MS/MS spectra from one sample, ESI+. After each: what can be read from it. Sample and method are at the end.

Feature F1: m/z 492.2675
56.0498 174 C3H6N+
70.0652 327 C4H8N+
72.0809 258 C4H10N+
74.0601 568 C3H8NO+
84.0445 221 C4H6NO+
86.0965 999 C5H12N+
141.0659 176 C6H9N2O2+
187.1443 192 C9H19N2O2+
224.1031 178 C10H14N3O3+
242.1135 218 C10H16N3O4+
ID: Tentative composition C20H38N5O9+. Another ion of the same compound would help confirm this. Eluted at 1.6 min.

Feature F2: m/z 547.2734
70.0652 488 C4H8N+
72.0808 444 C4H10N+
74.0601 167 C3H8NO+
84.0444 629 C4H6NO+
84.0808 280 C5H10N+
86.0964 999 C5H12N+
87.0553 207 C3H7N2O+
101.0710 172 C4H9N2O+
102.0551 213 C4H8NO2+
110.0713 180 C5H8N3+
ID: Tentative composition C22H39N6O10+. Eluted at 1.7 min.

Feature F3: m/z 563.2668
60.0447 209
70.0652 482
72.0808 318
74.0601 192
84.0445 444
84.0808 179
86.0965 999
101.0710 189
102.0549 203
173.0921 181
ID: Tentative formulas, best first: C22H39N6O11+, score 0.76. The first would be C22H38N6O11 as [M+H]+. Assuming C22H39N6O11+: main product ions: 173.0921 C7H13N2O3+, 102.0549 C4H8NO2+, 101.0710 C4H9N2O+, 86.0965 C5H12N+, 84.0808 C5H10N+, 84.0445 C4H6NO+, 74.0601 C3H8NO+, 72.0808 C4H10N+, 70.0652 C4H8N+, 60.0447 C2H6NO+. Eluted at 1.8 min.

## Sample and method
Sample origin: Mus musculus
Acquired on: Q Exactive
Method: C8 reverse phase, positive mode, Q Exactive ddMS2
Distance from anus: 50 cm
Setting: duodenum
Material: small intestine tissue
Health: healthy
Time: 89 days post infection
Treatment: uninfected control
Data set: Mice GIMap Small-Intestine Positive
Repository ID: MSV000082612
